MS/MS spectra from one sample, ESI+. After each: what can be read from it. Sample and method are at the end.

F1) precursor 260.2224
Top: 88.0753 [C4H10NO+ loss of C10H20O2]; 106.0859 [C4H12NO2+ (piece *N(CCO)CCO)]; 199.1691 [C12H23O2+ loss of C2H7NO]
High: 260.2218 [precursor]
Mid: 200.1725
Low: 70.0648 [C4H8N+ loss of C10H22O3]; 242.2112 [C14H28NO2+ loss of H2O]
ID: Likely N,N-bis(2-hydroxyethyl)decanamide, CCCCCCCCCC(=O)N(CCO)CCO (C14H29NO3, [M+H]+). Class: Fatty Acyls. Retention 437 s.
Structure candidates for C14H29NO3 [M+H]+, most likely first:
0.77 N,N-bis(2-hydroxyethyl)decanamide, CCCCCCCCCC(=O)N(CCO)CCO
0.23 other

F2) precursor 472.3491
Top: 89.0593 [C4H9O2+]; 133.0856 [C6H13O3+]
High: 85.1007 [C6H13+]
Mid: 87.0433 [C4H7O2+]; 107.0699 [C4H11O3+]; 117.0905 [C6H13O2+]; 129.1267 [C8H17O+]; 173.1538 [C10H21O2+]; 177.1117 [C8H17O4+]
Low: 73.0643 [C4H9O+]; 217.1786 [C12H25O3+]; 433.2589
ID: [M+NH4]+ of C22H46O9; best candidate, uncertain: CCCCCCOCCOCCOCCOCCOCCOCCOCCOCCO. Class: Organooxygen compounds. Retention 439 s.
Structure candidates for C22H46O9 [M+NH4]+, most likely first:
0.59 CCCCCCOCCOCCOCCOCCOCCOCCOCCOCCO
0.08 CCC(C)CCOCCOCCOCCOCCOCCOCCOCCOCCO
0.33 other

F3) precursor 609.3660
Top: 484.2786 [C27H38N3O5+ loss of C7H11NO]
High: 359.1960 [C20H27N2O4+]; 609.3734
Low: 485.2785 [C31H37N2O3+ loss of C3H12N2O3]
ID: Ion formula probably C34H49N4O6+. This scan alone may not settle the call. Retention 441 s.
Structure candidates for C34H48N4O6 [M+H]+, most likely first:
0.10 CCC1C(=O)NC(C(C)C2=NC(=Cc3[nH]c(CC4NC(=O)C(C)C4CC)c(C)c3CCC(=O)O)C(CCC(=O)O)=C2C)C1C
0.90 other

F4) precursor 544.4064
Top: 157.1218 [C9H17O2+]
High: 89.0592 [C4H9O2+]; 133.0854 [C6H13O3+]
Mid: 85.1006 [C6H13+]; 177.1114 [C8H17O4+]
ID: [M+NH4]+ of C26H54O10; best candidate, uncertain: CCCCCCCCOCCOCCOCCOCCOCCOCCOCCOCCOCCO. Class: Organooxygen compounds. This scan alone may not settle the call. Retention 445 s.
Structure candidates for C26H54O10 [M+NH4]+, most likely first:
0.60 CCCCCCCCOCCOCCOCCOCCOCCOCCOCCOCCOCCO
0.04 CCCCC(CC)COCCOCCOCCOCCOCCOCCOCCOCCOCCO
0.36 other

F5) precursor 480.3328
Top: 434.3000 [C26H42O5+•]
High: 156.0768; 207.1008 [C12H15O3+]; 208.1043
Mid: 105.0364; 110.0708; 124.0388 [C6H6NO2+]; 134.0707; 275.1990 [C18H27O2+]; 293.2100 [C18H29O3+ loss of C9H17NO3]; 299.1379; 313.1541; 355.1601; 355.2010; 420.2298; 436.3128; 448.2180; 448.2761
ID: [M+H]+ of C27H45NO6; probably Ala-CA, CC(NC(=O)CCC(C)C1CCC2C3C(O)CC4CC(O)CCC4(C)C3CC(O)C12C)C(=O)O or a near isomer. Class: Steroids and steroid derivatives. This scan alone may not settle the call. Retention 446 s.
Structure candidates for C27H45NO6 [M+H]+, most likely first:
0.19 CC(CCC(=O)NCCC(=O)O)C1CCC2C3C(O)CC4CC(O)CCC4(C)C3CC(O)C12C
0.09 Cholylsarcosine, CC(CCC(=O)N(C)CC(=O)O)C1CCC2C3C(O)CC4CC(O)CCC4(C)C3CC(O)C12C
0.06 Ala-CA, CC(NC(=O)CCC(C)C1CCC2C3C(O)CC4CC(O)CCC4(C)C3CC(O)C12C)C(=O)O
0.66 other

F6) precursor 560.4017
Top: 89.0592 [C4H9O2+]; 133.0855 [C6H13O3+]
High: 85.1007 [C6H13+]
Mid: 73.0643 [C4H9O+]; 87.0434 [C4H7O2+]; 107.0699 [C4H11O3+]; 117.0904 [C6H13O2+]; 129.1271 [C8H17O+]; 173.1533 [C10H21O2+]; 177.1117 [C8H17O4+]
Low: 217.1786 [C12H25O3+]
ID: [M+NH4]+ of C26H54O11; best candidate, uncertain: CCCCCCOCCOCCOCCOCCOCCOCCOCCOCCOCCOCCO. Class: Organooxygen compounds. Retention 448 s.
Structure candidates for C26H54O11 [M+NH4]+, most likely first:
0.52 CCCCCCOCCOCCOCCOCCOCCOCCOCCOCCOCCOCCO
0.03 CCC(C)CCOCCOCCOCCOCCOCCOCCOCCOCCOCCOCCO (in silico)
0.45 other

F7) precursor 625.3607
Top: 625.3539 [precursor]
Mid: 182.1170 [C10H16NO2+]; 291.1691 [C16H23N2O3+]; 307.2008 [C17H27N2O3+]
Low: 75.9630; 133.0005; 150.0907 [C9H12NO+]; 161.9717; 208.0963 [C11H14NO3+]; 217.8426; 275.1746 [C16H23N2O2+]; 281.8606; 293.1843 [C16H25N2O3+]; 301.1544 [C17H21N2O3+]; 333.1819 [C21H23N3O+•]; 351.1916 [C18H27N2O5+]; 494.5368; 586.4785
ID: Ion formula probably C34H49N4O7+. Retention 450 s.

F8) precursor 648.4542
Top: 89.0593 [C4H9O2+]; 133.0856 [C6H13O3+]
High: 85.1007 [C6H13+]
Mid: 87.0439 [C4H7O2+]; 107.0697 [C4H11O3+]; 117.0906 [C6H13O2+]; 129.1271 [C8H17O+]; 173.1531 [C10H21O2+]; 177.1115 [C8H17O4+]
Low: 120.8538; 161.1162 [C8H17O3+]; 217.1788 [C12H25O3+]; 442.1288
ID: [M+NH4]+ of C30H62O13; best candidate, uncertain: CCCCCCOCCOCCOCCOCCOCCOCCOCCOCCOCCOCCOCCOCCO. Class: Organooxygen compounds. Retention 453 s.
Structure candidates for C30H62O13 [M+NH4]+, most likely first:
0.52 CCCCCCOCCOCCOCCOCCOCCOCCOCCOCCOCCOCCOCCOCCO
0.03 CCC(C)CCOCCOCCOCCOCCOCCOCCOCCOCCOCCOCCOCCOCCO (in silico)
0.45 other

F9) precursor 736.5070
Top: 89.0591 [C4H9O2+]; 133.0854 [C6H13O3+]
High: 85.1007 [C6H13+]
Mid: 69.0696 [C5H9+]; 73.0644 [C4H9O+]; 87.0434 [C4H7O2+]; 107.0695 [C4H11O3+]; 117.0901 [C6H13O2+]; 129.1267 [C8H17O+]; 173.1532 [C10H21O2+]; 177.1119 [C8H17O4+]
ID: Ion C34H74NO15+, likely [M+NH4]+ of C34H70O15; structure open. Class: Organooxygen compounds. Retention 459 s.
Structure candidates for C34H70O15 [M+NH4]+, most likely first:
0.16 CCCCCCOCCOCCOCCOCCOCCOCCOCCOCCOCCOCCOCCOCCOCCOCCO (in silico)
0.84 other

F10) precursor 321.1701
Top: 261.1478 [C16H21O3+ loss of C2H4O2]
High: 117.0541 [C5H9O3+]; 177.0541 [C10H9O3+ loss of C8H16O2]; 321.1688 [precursor]
Mid: 147.0436 [C9H7O2+ loss of C9H18O3]; 231.1374 [C15H19O2+ loss of C3H6O3]; 237.0751 [C12H13O5+ loss of C6H12]; 255.0858; 262.1511
Low: 59.0488 [C3H7O+]
ID: Ion C18H25O5+, likely [M+H]+ of C18H24O5; structure open. Retention 459 s.

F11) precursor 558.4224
Top: 59.0488 [C3H7O+]; 117.0905 [C6H13O2+]
High: 117.0541 [C5H9O3+]; 131.0697 [C6H11O3+]; 175.1323 [C9H19O3+]
Mid: 73.0647 [C4H9O+]; 115.0746 [C6H11O2+]; 145.0856 [C7H13O3+]; 220.0969 [C12H14NO3+]; 233.1735 [C12H25O4+]; 433.2240; 434.2219
Low: 99.0803 [C6H11O+]; 143.0048; 151.0634; 422.3277; 470.9914; 516.1927
ID: Likely PPG (9), CC(O)COC(C)COC(C)COC(C)COC(C)COC(C)COC(C)COC(C)COC(C)CO (C27H56O10, [M+NH4]+). Class: Organooxygen compounds. Retention 469 s.
Structure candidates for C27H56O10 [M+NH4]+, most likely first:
0.75 PPG (9), CC(O)COC(C)COC(C)COC(C)COC(C)COC(C)COC(C)COC(C)COC(C)CO
0.25 other

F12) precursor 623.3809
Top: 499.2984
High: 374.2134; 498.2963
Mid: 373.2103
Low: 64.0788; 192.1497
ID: Ion formula probably C35H51N4O6+. Retention 472 s.

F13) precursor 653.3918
Top: 371.1952 [C21H27N2O4+]; 372.2026 [C21H28N2O4+•]; 528.2686 [C28H38N3O7+ loss of C8H15N]
High: 427.2213 [C24H31N2O5+]
Mid: 186.2138; 317.1511; 335.1593 [C17H23N2O5+]; 441.2343 [C20H33N4O7+]; 496.2753; 510.2533
Low: 85.1174; 126.0907 [C7H12NO+]; 179.8638; 534.1403
ID: Ion formula probably C36H53N4O7+. This scan alone may not settle the call. Retention 481 s.

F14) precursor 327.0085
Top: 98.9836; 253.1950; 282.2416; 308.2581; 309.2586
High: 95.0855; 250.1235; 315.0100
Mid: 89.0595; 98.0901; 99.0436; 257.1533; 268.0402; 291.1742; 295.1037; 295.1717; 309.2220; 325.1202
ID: Ion formula probably C9H19Cl3O4P+. Retention 487 s.

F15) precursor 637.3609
Top: 289.1534 [C16H21N2O3+]; 291.1691 [C16H23N2O3+]
Mid: 78.0640; 85.0737; 121.8681; 180.1022; 182.1173 [C10H16NO2+]; 208.0974; 244.2626 [C15H34NO+]; 284.9233; 299.1411 [C22H19O+]; 301.1523 [C17H21N2O3+]; 305.1868 [C20H23N3+•]; 317.1497; 331.1658 [C21H21N3O+•]; 406.3756; 427.2531 [C20H35N4O6+]; 442.4009
ID: Ion C35H49N4O7+, likely [M+H]+ of C35H48N4O7; structure open. Class: Tetrapyrroles and derivatives. Retention 492 s.

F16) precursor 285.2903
Top: 240.2323 [C15H30NO+ loss of C2H7N]; 285.2901 [precursor]
Mid: 241.2355
ID: Ion C17H37N2O+, likely [M+H]+ of C17H36N2O; structure open. Retention 498 s.
Structure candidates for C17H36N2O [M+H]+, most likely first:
0.30 N-[3-(Dimethylamino)propyl]dodecanamide, CCCCCCCCCCCC(=O)NCCCN(C)C
0.08 N-[2-(dimethylamino)ethyl]tridecanamide, CCCCCCCCCCCCC(=O)NCCN(C)C
0.05 N-[3-(ethylamino)propyl]dodecanamide, CCCCCCCCCCCC(=O)NCCCNCC
0.57 other

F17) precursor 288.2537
Top: 88.0752 [C4H10NO+]; 227.2001 [C14H27O2+ loss of C2H7NO]
High: 288.2528 [precursor]
Mid: 106.0858 [C4H12NO2+ loss of C12H22O]; 228.2035
Low: 70.0647 [C4H8N+]
ID: Tentatively Lauryl diethanolamide, CCCCCCCCCCCC(=O)N(CCO)CCO or a related isomer (C16H33NO3, [M+H]+). Retention 510 s.
Structure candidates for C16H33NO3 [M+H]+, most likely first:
0.61 Lauryl diethanolamide, CCCCCCCCCCCC(=O)N(CCO)CCO
0.06 2-(2-hydroxyethylamino)ethyl dodecanoate, CCCCCCCCCCCC(=O)OCCNCCO
0.33 other

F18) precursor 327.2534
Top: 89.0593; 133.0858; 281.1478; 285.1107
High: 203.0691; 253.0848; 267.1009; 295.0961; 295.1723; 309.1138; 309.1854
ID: Ion formula C19H35O4+; adduct and structure open. This scan alone may not settle the call. Retention 519 s.

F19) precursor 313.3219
Top: 268.2634 [C17H34NO+ loss of C2H7N]; 313.3212 [precursor]
Mid: 269.2666
ID: [M+H]+ of C19H40N2O; probably N-[3-(dimethylamino)propyl]tetradecanamide, CCCCCCCCCCCCCC(=O)NCCCN(C)C or a near isomer. Retention 530 s.
Structure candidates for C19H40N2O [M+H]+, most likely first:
0.81 N-[3-(dimethylamino)propyl]tetradecanamide, CCCCCCCCCCCCCC(=O)NCCCN(C)C
0.19 other

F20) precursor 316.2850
Top: 88.0752 [C4H10NO+]; 255.2313 [C16H31O2+ loss of C2H7NO]
High: 106.0858 [C4H12NO2+]; 316.2841 [precursor]
Mid: 89.0784; 256.2347; 299.1638
Low: 70.0647 [C4H8N+]
ID: Ion C18H38NO3+, likely [M+H]+ of C18H37NO3; structure open. Class: Fatty Acyls. Retention 537 s.
Structure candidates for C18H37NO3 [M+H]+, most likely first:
0.30 N,N-bis(2-hydroxyethyl)tetradecanamide, CCCCCCCCCCCCCC(=O)N(CCO)CCO
0.70 other

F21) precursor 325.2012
Top: 237.1117 [C13H17O4+ loss of C5H12O]
High: 209.1169 [C12H17O3+ loss of C6H12O2]
Mid: 238.1150; 269.1379 [C14H21O5+ loss of C4H8]
Low: 293.1745 [C17H25O4+ loss of CH4O]
ID: Ion C18H29O5+, likely [M+H]+ of C18H28O5; structure open. Retention 544 s.

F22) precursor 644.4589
Top: 145.0853 [C7H13O3+]
High: 73.0643 [C4H9O+]
Mid: 117.0537 [C5H9O3+]; 131.0698 [C6H11O3+]
Low: 87.0439 [C4H7O2+]
ID: Ion C31H66NO12+, likely [M+NH4]+ of C31H62O12; structure open. Retention 546 s.

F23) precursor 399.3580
Top: 296.2939 [C19H38NO+ loss of C4H9NO2]
Mid: 94.8928; 95.0850 [C7H11+]; 109.1001 [C8H13+]; 146.0733; 149.0958 [C10H13O+]; 150.9620; 201.8343; 231.1347; 252.2279; 256.2044; 257.1536; 274.1417; 282.8476; 285.2849; 367.2228; 381.2393; 381.2755
ID: Tentatively pendecamaine, CCCCCCCCCCCCCCCC(=O)NCCC[N+](C)(C)CC(=O)[O-] or a related isomer (C23H46N2O3, [M+H]+). Class: Carboxylic acids and derivatives. Retention 555 s.
Structure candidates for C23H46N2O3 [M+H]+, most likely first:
0.59 pendecamaine, CCCCCCCCCCCCCCCC(=O)NCCC[N+](C)(C)CC(=O)[O-]
0.41 other

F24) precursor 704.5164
Top: 89.0592 [C4H9O2+]; 133.0853 [C6H13O3+]
High: 85.1007 [C6H13+]
Mid: 57.0703 [C4H9+]; 71.0851 [C5H11+]; 73.0649 [C4H9O+]; 87.0441 [C4H7O2+]; 107.0703 [C4H11O3+]; 117.0911 [C6H13O2+]; 130.0858; 131.0697 [C6H11O3+]; 177.1116 [C8H17O4+]
Low: 145.0859 [C7H13O3+]; 183.9225; 297.7531; 494.2856
ID: Tentatively CCCCCCCCCCOCCOCCOCCOCCOCCOCCOCCOCCOCCOCCOCCOCCO or a related isomer (C34H70O13, [M+NH4]+). Retention 563 s.
Structure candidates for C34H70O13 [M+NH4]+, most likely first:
0.56 CCCCCCCCCCOCCOCCOCCOCCOCCOCCOCCOCCOCCOCCOCCOCCO
0.44 other

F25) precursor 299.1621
Top: 199.0723 [C6H16O5P+ loss of C6H12O]; 299.1648
High: 57.0695 [C4H9+]; 83.0850 [C6H11+]; 101.0955 [C6H13O+ loss of C6H15O5P]; 143.0099 [C2H8O5P+ loss of C10H20O]; 239.1791; 253.1945; 267.1752; 281.1888
Mid: 95.0849 [C7H11+]; 98.9835 [H4O4P+]; 171.1164; 225.1272; 225.1642; 239.1433; 249.1840; 281.1531
ID: [M+H]+ of C12H27O6P; probably Bis(2-butoxyethyl) hydrogen phosphate, CCCCOCCOP(=O)(O)OCCOCCCC or a near isomer. Class: Organic phosphoric acids and derivatives. Retention 575 s.
Structure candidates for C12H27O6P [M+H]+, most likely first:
0.29 Bis(2-butoxyethyl) hydrogen phosphate, CCCCOCCOP(=O)(O)OCCOCCCC
0.71 other

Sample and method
Source given for the study: environmental samples
Mass spectrometer: LTQ Orbitrap Elite
Setting: river water (Tijuana River)
Method: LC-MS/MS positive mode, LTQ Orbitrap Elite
Site: Tijuana River
Extract: PPL solid-phase extraction
Material: seawater or river water
Latitude and longitude as deposited: 32.55 N, 117.08 W
Study: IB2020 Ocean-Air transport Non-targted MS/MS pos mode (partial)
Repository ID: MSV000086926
